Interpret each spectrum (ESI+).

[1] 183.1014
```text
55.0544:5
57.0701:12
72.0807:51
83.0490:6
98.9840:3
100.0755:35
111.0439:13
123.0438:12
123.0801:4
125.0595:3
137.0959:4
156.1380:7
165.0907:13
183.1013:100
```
Ion formula C10H15O3+; adduct and structure open. Retention 3.5 min.

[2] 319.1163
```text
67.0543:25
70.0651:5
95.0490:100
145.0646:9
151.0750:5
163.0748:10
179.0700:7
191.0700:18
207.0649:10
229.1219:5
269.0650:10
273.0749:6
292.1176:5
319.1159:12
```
Likely formula C17H18O6 ([M+H]+, ion C17H19O6+). Retention 3.5 min.
Fragment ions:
  67.0543: C5H7+
  95.0490: C6H7O+
  145.0646: C10H9O+
  151.0750: C9H11O2+
  163.0748: C10H11O2+
  179.0700: C10H11O3+
  191.0700: C11H11O3+
  207.0649: C11H11O4+
  229.1219: C15H17O2+ (C2H2O4 lost)
  273.0749: C15H13O5+ (C2H6O lost)
  319.1159: precursor

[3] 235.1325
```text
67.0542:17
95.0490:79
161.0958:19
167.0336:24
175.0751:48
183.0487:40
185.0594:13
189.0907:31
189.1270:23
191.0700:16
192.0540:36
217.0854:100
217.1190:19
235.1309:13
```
Likely formula C14H18O3 ([M+H]+, ion C14H19O3+). Retention 3.5 min.

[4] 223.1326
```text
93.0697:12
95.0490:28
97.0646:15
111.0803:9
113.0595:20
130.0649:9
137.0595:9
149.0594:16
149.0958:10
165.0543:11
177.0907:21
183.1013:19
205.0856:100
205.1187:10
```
Likely formula C13H18O3 ([M+H]+, ion C13H19O3+). Retention 3.5 min.
Fragment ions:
  93.0697: C7H9+
  95.0490: C6H7O+
  97.0646: C6H9O+
  111.0803: C7H11O+
  113.0595: C6H9O2+
  137.0595: C8H9O2+ (C5H10O lost)
  149.0594: C9H9O2+ (C4H10O lost)
  149.0958: C10H13O+ (C3H6O2 lost)
  165.0543: C9H9O3+ (C4H10 lost)
  177.0907: C11H13O2+ (C2H6O lost)
  183.1013: C10H15O3+ (C3H4 lost)

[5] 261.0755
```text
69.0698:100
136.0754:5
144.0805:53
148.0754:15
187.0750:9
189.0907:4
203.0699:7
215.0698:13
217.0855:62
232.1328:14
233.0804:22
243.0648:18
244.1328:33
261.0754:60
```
Ion formula C14H13O5+; adduct and structure open. Retention 3.5 min.

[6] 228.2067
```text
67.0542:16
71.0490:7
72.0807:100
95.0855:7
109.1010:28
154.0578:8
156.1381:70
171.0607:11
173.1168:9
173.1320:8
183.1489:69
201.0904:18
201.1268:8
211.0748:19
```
Ion formula C12H26N3O+; adduct and structure open. This scan alone may not settle the call. Retention 3.5 min.
Fragment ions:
  67.0542: C5H7+
  71.0490: C4H7O+
  72.0807: C4H10N+
  95.0855: C7H11+
  109.1010: C8H13+
  156.1381: C9H18NO+ (C3H8N2 lost)
  183.1489: C10H19N2O+ (C2H7N lost)

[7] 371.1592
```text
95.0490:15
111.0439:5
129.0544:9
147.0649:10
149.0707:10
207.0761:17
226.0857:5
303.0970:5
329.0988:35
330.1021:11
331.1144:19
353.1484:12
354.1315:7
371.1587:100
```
Best ion formula, uncertain: C20H23N2O5+. Retention 3.6 min.
Fragment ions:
  95.0490: C6H7O+
  111.0439: C6H7O2+
  129.0544: C6H9O3+
  147.0649: C6H11O4+
  149.0707: C8H9N2O+
  207.0761: C10H11N2O3+
  226.0857: C14H12NO2+
  303.0970: C15H15N2O5+ (C5H8 lost)
  353.1484: C20H21N2O4+ (H2O lost)
  371.1587: precursor

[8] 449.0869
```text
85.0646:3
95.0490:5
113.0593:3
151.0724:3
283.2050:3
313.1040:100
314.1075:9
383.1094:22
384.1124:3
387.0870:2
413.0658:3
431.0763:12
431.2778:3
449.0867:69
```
[M+Na]+ of C19H22O9S; best candidate, uncertain: Cyclosulfoxicurvularin, CC1CCCC2C(C(=O)c3c(O)cc(O)cc3CC(=O)O1)C(O)(C(=O)O)C[S+]2[O-]. Retention 3.6 min.
Possible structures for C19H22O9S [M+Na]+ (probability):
  Cyclosulfoxicurvularin, CC1CCCC2C(C(=O)c3c(O)cc(O)cc3CC(=O)O1)C(O)(C(=O)O)C[S+]2[O-] 0.65
  CC1CCCC(S(=O)CC(=O)C(=O)O)CC(=O)c2c(O)cc(O)cc2CC(=O)O1 (in silico) 0.03
  not listed 0.32
Fragment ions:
  95.0490: C6H7O+
  313.1040: C16H18NaO5+
  383.1094: C19H20NaO7+ (H2O2S lost)
  431.0763: C19H20NaO8S+ (H2O lost)
  449.0867: precursor

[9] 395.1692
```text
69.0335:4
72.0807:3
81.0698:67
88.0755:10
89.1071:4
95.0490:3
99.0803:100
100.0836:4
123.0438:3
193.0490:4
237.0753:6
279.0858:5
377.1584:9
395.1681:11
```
Best ion formula, uncertain: C20H27O8+. Retention 3.6 min.
Fragment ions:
  69.0335: C4H5O+
  81.0698: C6H9+
  99.0803: C6H11O+
  237.0753: C12H13O5+
  279.0858: C14H15O6+
  377.1584: C20H25O7+ (H2O lost)
  395.1681: precursor

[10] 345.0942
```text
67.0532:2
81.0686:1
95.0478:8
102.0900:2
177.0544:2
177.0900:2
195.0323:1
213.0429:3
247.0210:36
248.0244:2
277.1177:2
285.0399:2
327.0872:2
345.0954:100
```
Best ion formula, uncertain: C16H18NaO7+. This ion alone may not settle the call. Retention 3.7 min.
Fragment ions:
  67.0532: C5H7+
  177.0544: C10H9O3+
  177.0900: C11H13O2+
  247.0210: C10H8NaO6+ (C6H10O lost)
  345.0954: precursor

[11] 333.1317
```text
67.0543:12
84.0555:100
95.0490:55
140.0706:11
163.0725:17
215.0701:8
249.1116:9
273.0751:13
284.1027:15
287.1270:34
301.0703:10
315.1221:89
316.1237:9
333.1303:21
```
Neutral losses: H2O to 315.1221, CH2O2 to 287.1270. Small ions: 140.0706 C7H10NO2+, 95.0490 C6H7O+, 84.0555 C3H6N3+, 67.0543 C5H7+. Ranked ion formulas (unconfirmed): C17H18N4NaO2+ (score 0.21, explains 89%). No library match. Retention 3.7 min.

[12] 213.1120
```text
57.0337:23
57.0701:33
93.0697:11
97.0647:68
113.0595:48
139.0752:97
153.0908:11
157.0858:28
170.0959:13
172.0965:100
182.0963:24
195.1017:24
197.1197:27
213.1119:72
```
Ion formula C11H17O4+; adduct and structure open. Retention 3.7 min.
Possible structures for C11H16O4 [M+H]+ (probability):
  3,9-Diethylidene-2,4,8,10-tetraoxaspiro(5.5)undecane, CC=C1OCC2(CO1)COC(=CC)OC2 0.20
  not listed 0.80
Fragment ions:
  57.0337: C3H5O+
  57.0701: C4H9+
  93.0697: C7H9+
  97.0647: C6H9O+
  113.0595: C6H9O2+
  139.0752: C8H11O2+ (C3H6O2 lost)
  153.0908: C9H13O2+ (C2H4O2 lost)
  157.0858: C8H13O3+ (C3H4O lost)
  195.1017: C11H15O3+ (H2O lost)
  213.1119: precursor

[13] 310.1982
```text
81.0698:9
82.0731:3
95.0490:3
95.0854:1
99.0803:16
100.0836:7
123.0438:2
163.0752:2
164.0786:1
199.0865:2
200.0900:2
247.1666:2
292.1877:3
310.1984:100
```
Neutral losses: H2O to 292.1877. Small ions: 99.0803 C6H11O+, 95.0854 C7H11+, 95.0490 C6H7O+, 81.0698 C6H9+. Formula: undetermined. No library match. Retention 3.8 min.

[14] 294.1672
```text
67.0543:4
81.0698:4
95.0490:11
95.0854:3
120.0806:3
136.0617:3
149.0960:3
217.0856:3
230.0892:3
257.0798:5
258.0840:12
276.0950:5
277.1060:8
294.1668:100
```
Ion formula C14H25NNaO4+; adduct and structure open. This ion alone may not settle the call. Retention 3.8 min.
Fragment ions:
  67.0543: C5H7+
  81.0698: C6H9+
  95.0490: C6H7O+
  95.0854: C7H11+
  120.0806: C8H10N+
  149.0960: C10H13O+
  294.1668: precursor

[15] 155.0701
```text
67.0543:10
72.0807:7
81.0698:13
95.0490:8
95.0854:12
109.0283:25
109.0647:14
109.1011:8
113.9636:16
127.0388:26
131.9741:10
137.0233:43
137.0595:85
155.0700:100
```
Likely formula C8H10O3 ([M+H]+, ion C8H11O3+). Retention 3.8 min.
Fragment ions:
  67.0543: C5H7+ (C3H4O3 lost)
  81.0698: C6H9+ (C2H2O3 lost)
  95.0490: C6H7O+ (C2H4O2 lost)
  109.0283: C6H5O2+ (C2H6O lost)
  109.0647: C7H9O+ (CH2O2 lost)
  127.0388: C6H7O3+ (C2H4 lost)
  137.0595: C8H9O2+ (H2O lost)
  155.0700: precursor

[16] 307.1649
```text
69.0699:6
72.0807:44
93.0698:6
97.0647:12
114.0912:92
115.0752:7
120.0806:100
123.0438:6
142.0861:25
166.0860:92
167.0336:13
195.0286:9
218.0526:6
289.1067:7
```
Tentatively Acetyl-valyl-phenylalanine, CC(=O)NC(C(=O)NC(Cc1ccccc1)C(=O)O)C(C)C or a related isomer (C16H22N2O4, [M+H]+). Class: Carboxylic acids and derivatives. Retention 3.8 min.
Possible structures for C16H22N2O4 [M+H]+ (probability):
  Acetyl-valyl-phenylalanine, CC(=O)NC(C(=O)NC(Cc1ccccc1)C(=O)O)C(C)C 0.32
  not listed 0.68
Fragment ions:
  69.0699: C5H9+
  72.0807: C4H10N+
  93.0698: C7H9+
  97.0647: C6H9O+
  114.0912: C6H12NO+
  115.0752: C6H11O2+
  120.0806: C8H10N+
  123.0438: C7H7O2+
  142.0861: C7H12NO2+
  166.0860: C9H12NO2+
  167.0336: C8H7O4+

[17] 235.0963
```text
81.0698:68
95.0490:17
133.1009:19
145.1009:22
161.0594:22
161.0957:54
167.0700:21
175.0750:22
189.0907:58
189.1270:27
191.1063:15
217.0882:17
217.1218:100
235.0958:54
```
Ion formula C13H15O4+; adduct and structure open. Retention 3.8 min.
Fragment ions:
  81.0698: C6H9+
  95.0490: C6H7O+
  133.1009: C10H13+
  145.1009: C11H13+ (C2H2O4 lost)
  161.0594: C10H9O2+ (C3H6O2 lost)
  161.0957: C11H13O+ (C2H2O3 lost)
  167.0700: C9H11O3+ (C4H4O lost)
  175.0750: C11H11O2+ (C2H4O2 lost)
  189.0907: C12H13O2+ (CH2O2 lost)
  191.1063: C12H15O2+ (CO2 lost)
  235.0958: precursor

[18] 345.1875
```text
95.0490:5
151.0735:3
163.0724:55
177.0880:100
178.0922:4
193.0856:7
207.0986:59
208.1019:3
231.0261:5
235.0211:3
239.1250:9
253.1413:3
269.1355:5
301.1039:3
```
Best ion formula, uncertain: C15H30NaO7+. This ion alone may not settle the call. Retention 3.8 min.
Fragment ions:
  95.0490: C6H7O+
  239.1250: C11H20NaO4+
  269.1355: C12H22NaO5+ (C3H8O2 lost)

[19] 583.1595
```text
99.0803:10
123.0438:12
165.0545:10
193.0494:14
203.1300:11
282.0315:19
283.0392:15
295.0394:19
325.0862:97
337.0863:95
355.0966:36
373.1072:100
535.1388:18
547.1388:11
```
Best ion formula, uncertain: C33H27O10+. Retention 3.8 min.
Fragment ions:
  99.0803: C6H11O+
  123.0438: C7H7O2+
  165.0545: C9H9O3+
  193.0494: C10H9O4+
  325.0862: C22H13O3+
  337.0863: C23H13O3+
  355.0966: C23H15O4+
  373.1072: C23H17O5+
  535.1388: C32H23O8+ (CH4O2 lost)
  547.1388: C33H23O8+ (2 H2O lost)

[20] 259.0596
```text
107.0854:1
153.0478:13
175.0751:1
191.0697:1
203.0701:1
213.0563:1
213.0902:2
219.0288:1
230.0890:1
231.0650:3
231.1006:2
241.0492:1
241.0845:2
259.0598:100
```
Best ion formula, uncertain: C14H11O5+. Retention 3.9 min.

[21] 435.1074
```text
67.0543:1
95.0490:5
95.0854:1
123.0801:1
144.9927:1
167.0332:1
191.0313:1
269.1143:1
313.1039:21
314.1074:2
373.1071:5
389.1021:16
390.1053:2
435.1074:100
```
[M+Na]+ of C19H24O8S; probably Sumalarin C, CC1CCCC(SCC(O)C(=O)O)CC(=O)c2c(O)cc(O)cc2CC(=O)O1 or a near isomer. Class: Macrolides and analogues. Retention 3.9 min.
Possible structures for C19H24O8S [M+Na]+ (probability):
  Sumalarin C, CC1CCCC(SCC(O)C(=O)O)CC(=O)c2c(O)cc(O)cc2CC(=O)O1 0.36
  not listed 0.64
Fragment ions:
  67.0543: C5H7+
  95.0490: C6H7O+
  95.0854: C7H11+
  123.0801: C8H11O+
  144.9927: C3H6NaO3S+
  167.0332: C8H7O4+
  191.0313: C8H8NaO4+
  269.1143: C15H18NaO3+
  313.1039: C16H18NaO5+
  373.1071: C18H22NaO5S+ (CH2O3 lost)
  389.1021: C18H22NaO6S+ (CH2O2 lost)
  435.1074: precursor

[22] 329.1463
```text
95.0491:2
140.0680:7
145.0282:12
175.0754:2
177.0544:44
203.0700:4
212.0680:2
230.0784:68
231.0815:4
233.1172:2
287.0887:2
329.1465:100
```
Tentatively acetyl-phenylalanylvaline, CC(=O)NC(Cc1ccccc1)C(=O)NC(C(=O)O)C(C)C or a related isomer (C16H22N2O4, [M+Na]+). Retention 3.9 min.
Possible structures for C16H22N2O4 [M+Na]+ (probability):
  acetyl-phenylalanylvaline, CC(=O)NC(Cc1ccccc1)C(=O)NC(C(=O)O)C(C)C 0.64
  CCCC(NC(=O)C(Cc1ccccc1)NC(C)=O)C(=O)O (in silico) 0.03
  not listed 0.33
Fragment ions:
  140.0680: C5H11NNaO2+
  145.0282: C9H5O2+
  177.0544: C10H9O3+
  203.0700: C12H11O3+
  230.0784: C11H13NNaO3+ (C5H9NO lost)
  329.1465: precursor

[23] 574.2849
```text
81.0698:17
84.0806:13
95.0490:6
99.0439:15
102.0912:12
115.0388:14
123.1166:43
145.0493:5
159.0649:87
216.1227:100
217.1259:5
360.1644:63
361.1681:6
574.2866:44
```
Best ion formula, uncertain: C27H44NO12+. Retention 4.0 min.
Fragment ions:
  81.0698: C6H9+
  84.0806: C5H10N+
  95.0490: C6H7O+
  99.0439: C5H7O2+
  102.0912: C5H12NO+
  115.0388: C5H7O3+
  123.1166: C9H15+
  145.0493: C6H9O4+
  159.0649: C7H11O4+
  216.1227: C10H18NO4+
  360.1644: C16H26NO8+
  574.2866: precursor

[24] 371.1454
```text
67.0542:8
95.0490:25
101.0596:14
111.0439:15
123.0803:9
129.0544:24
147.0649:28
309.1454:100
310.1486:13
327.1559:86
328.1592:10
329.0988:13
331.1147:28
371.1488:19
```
Likely formula C19H24O6 ([M+Na]+, ion C19H24NaO6+). Retention 4.0 min.
Fragment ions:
  67.0542: C5H7+
  95.0490: C6H7O+
  101.0596: C5H9O2+
  111.0439: C6H7O2+
  123.0803: C8H11O+
  129.0544: C6H9O3+
  147.0649: C6H11O4+
  309.1454: C18H22NaO3+ (CH2O3 lost)
  327.1559: C18H24NaO4+ (CO2 lost)
  329.0988: C16H18NaO6+ (C3H6 lost)
  331.1147: C16H20NaO6+ (C3H4 lost)
  371.1488: precursor

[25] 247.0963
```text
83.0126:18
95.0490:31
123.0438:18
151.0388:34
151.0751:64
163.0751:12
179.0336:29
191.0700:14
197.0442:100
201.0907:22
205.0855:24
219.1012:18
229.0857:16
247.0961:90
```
Ion formula C14H15O4+; adduct and structure open. Retention 4.0 min.
Fragment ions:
  83.0126: C4H3O2+
  95.0490: C6H7O+
  123.0438: C7H7O2+
  151.0388: C8H7O3+ (C6H8O lost)
  151.0751: C9H11O2+ (C5H4O2 lost)
  163.0751: C10H11O2+ (C4H4O2 lost)
  179.0336: C9H7O4+ (C5H8 lost)
  191.0700: C11H11O3+ (C3H4O lost)
  201.0907: C13H13O2+ (CH2O2 lost)
  205.0855: C12H13O3+ (C2H2O lost)
  219.1012: C13H15O3+ (CO lost)
  229.0857: C14H13O3+ (H2O lost)
  247.0961: precursor

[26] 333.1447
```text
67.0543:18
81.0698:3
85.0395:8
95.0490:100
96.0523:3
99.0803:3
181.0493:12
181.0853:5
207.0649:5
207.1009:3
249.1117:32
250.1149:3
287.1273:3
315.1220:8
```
Small ions: 95.0490 C6H7O+, 85.0395 C3H5N2O+, 67.0543 C5H7+. Ranked ion formulas (unconfirmed): C17H21N2O5+ (score 0.13, explains 88%). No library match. Retention 4.0 min.

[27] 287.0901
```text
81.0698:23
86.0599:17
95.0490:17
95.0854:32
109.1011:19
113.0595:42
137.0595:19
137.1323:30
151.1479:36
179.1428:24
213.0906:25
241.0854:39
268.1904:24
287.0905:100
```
Neutral losses: CH2O2 to 241.0854, C2H2O3 to 213.0906. Small ions: 137.0595 C8H9O2+, 113.0595 C6H9O2+, 109.1011 C8H13+, 95.0854 C7H11+, 95.0490 C6H7O+, 86.0599 C4H8NO+, 81.0698 C6H9+. Formula: undetermined. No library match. Retention 4.1 min.

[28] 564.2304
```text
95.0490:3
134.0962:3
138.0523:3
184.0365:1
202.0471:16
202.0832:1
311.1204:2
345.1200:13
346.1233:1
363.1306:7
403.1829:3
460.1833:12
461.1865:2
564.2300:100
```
Likely formula C28H35N3O8 ([M+Na]+, ion C28H35N3NaO8+). Retention 4.1 min.
Fragment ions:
  95.0490: C6H7O+
  134.0962: C9H12N+
  138.0523: C5H9NNaO2+
  184.0365: C9H7NNaO2+
  202.0471: C9H9NNaO3+
  202.0832: C10H13NNaO2+
  311.1204: C12H20N2NaO6+
  345.1200: C19H18N2NaO3+
  363.1306: C19H20N2NaO4+
  403.1829: C19H28N2NaO6+
  460.1833: C24H27N3NaO5+
  564.2300: precursor

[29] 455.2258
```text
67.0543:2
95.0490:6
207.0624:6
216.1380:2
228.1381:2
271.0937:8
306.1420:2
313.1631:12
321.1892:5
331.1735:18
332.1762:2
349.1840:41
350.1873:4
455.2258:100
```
Likely formula C22H32N4O5 ([M+Na]+, ion C22H32N4NaO5+). Retention 4.1 min.
Possible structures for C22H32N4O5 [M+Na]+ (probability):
  CC(C)CC1NC(=O)C(C)N(C)C(=O)CNC(=O)C(C(O)c2ccccc2)N(C)C1=O 0.51
  not listed 0.49
Fragment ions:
  67.0543: C5H7+
  95.0490: C6H7O+
  207.0624: C9H12NaO4+
  216.1380: C14H18NO+
  228.1381: C15H18NO+
  271.0937: C14H16NaO4+
  306.1420: C13H21N3NaO4+
  313.1631: C15H22N4NaO2+
  321.1892: C14H26N4NaO3+
  331.1735: C15H24N4NaO3+
  349.1840: C15H26N4NaO4+
  455.2258: precursor

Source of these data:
Source given for the study: Alternaria
Mass spectrometer: Q Exactive
Sample: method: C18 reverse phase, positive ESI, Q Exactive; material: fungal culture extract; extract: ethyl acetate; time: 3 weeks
Title: Chemical and Genetic Fungal Diversity
